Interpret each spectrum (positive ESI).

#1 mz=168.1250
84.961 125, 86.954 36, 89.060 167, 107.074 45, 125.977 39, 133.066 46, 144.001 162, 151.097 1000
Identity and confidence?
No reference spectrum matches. Formula: undetermined. Losses from the precursor: NH3 to 151.097. tR 0.5 min.

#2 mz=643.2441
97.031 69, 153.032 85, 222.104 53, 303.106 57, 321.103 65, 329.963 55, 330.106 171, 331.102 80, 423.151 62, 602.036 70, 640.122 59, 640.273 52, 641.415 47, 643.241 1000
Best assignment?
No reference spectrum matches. Formula: undetermined. tR 0.8 min.

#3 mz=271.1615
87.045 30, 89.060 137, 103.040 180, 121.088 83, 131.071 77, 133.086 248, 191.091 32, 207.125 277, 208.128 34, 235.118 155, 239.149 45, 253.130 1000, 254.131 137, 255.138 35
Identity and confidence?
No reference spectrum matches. Formula: undetermined. By mass alone: 131.071 C6H11O3+, 89.060 C4H9O2+. tR 1.9 min.

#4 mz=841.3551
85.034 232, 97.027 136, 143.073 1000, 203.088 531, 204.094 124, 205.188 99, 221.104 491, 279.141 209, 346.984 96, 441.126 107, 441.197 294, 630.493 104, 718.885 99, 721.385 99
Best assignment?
Best ion formula, uncertain: C33H61O24+. This scan alone may not settle the call. Some main peaks are unassigned, so the spectrum may be mixed. tR 1.9 min.

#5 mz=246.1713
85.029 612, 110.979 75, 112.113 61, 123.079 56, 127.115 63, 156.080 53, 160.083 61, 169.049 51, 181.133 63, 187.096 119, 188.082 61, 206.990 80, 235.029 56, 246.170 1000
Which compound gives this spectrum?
Best ion formula, uncertain: C12H24NO4+. This scan alone may not settle the call. tR 2.0 min.
Fragment ions: 85.029 C4H5O2+ loss of C8H19NO2; 112.113 C7H14N+ loss of C5H10O4; 187.096 C9H15O4+ loss of C3H9N; 246.170 precursor

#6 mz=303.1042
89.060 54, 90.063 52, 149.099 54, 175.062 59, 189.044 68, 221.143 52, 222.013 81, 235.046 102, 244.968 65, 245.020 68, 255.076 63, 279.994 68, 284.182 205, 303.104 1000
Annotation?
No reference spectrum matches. Formula: undetermined. By mass alone: 89.060 C4H9O2+. Possible markers: 89.060 (polyethylene glycol unit). tR 2.2 min.

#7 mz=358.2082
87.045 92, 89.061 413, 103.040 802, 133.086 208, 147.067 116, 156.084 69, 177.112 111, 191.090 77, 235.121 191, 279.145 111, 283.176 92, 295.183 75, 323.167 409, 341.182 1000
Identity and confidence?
Probably not a sample metabolite as such: magnesium adduct ion, MgC16H33N3O2Cl+. tR 2.3 min.

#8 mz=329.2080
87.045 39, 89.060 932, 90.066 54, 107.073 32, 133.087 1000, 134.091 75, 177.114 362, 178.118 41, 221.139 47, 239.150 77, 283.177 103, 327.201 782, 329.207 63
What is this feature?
Best ion formula, uncertain: C14H31O8+. The selected precursor is its M+2 isotope peak. tR 2.4 min.

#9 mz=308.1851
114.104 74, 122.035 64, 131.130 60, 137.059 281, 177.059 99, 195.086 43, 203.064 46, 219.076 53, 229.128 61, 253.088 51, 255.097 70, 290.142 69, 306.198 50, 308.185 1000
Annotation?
Best ion formula, uncertain: C17H26NO4+. tR 2.9 min.

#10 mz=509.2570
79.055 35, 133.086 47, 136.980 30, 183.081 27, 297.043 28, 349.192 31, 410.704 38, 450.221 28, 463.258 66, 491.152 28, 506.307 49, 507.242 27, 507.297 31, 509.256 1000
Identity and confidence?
Best ion formula, uncertain: C21H42NaO12+. This ion alone may not settle the call. tR 3.0 min.

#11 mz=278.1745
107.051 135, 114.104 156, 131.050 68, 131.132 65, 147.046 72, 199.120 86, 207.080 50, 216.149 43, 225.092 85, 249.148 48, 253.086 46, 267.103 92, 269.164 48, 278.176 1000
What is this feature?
Best ion formula, uncertain: C16H24NO3+. This scan alone may not settle the call. tR 3.1 min.

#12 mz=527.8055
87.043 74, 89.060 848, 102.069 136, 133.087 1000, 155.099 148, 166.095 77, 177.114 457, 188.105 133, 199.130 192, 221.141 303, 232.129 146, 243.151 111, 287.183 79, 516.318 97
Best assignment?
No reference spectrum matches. Formula: undetermined. By mass alone: 89.060 C4H9O2+, 87.043 C4H7O2+. Possible markers: 89.060 (polyethylene glycol unit). tR 3.5 min.

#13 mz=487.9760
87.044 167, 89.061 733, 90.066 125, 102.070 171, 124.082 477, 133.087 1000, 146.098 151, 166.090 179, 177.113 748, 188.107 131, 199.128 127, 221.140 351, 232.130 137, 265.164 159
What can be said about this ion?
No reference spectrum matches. Formula: undetermined. By mass alone: 87.044 C4H7O2+. tR 3.8 min.

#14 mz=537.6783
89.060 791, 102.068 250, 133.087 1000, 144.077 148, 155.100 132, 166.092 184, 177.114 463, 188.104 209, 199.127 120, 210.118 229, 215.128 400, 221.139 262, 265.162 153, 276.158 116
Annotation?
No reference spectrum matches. Formula: undetermined. By mass alone: 89.060 C4H9O2+. Possible markers: 89.060 (polyethylene glycol unit). tR 3.8 min.

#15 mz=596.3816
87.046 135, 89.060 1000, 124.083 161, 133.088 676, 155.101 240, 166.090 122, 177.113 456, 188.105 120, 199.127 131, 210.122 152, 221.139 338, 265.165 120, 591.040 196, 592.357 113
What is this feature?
Best ion formula, uncertain: C32H54NO9+. This ion alone may not settle the call. tR 3.9 min.
Fragment ions: 265.165 C12H25O6+

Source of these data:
Species: Homo sapiens
MS platform: maXis
Preparation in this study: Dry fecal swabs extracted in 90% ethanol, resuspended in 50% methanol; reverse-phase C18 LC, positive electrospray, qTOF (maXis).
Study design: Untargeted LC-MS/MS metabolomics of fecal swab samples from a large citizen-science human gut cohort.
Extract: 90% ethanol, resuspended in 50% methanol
Material: feces
Data set: AmericanGut3K dataset
Tags: Fecal
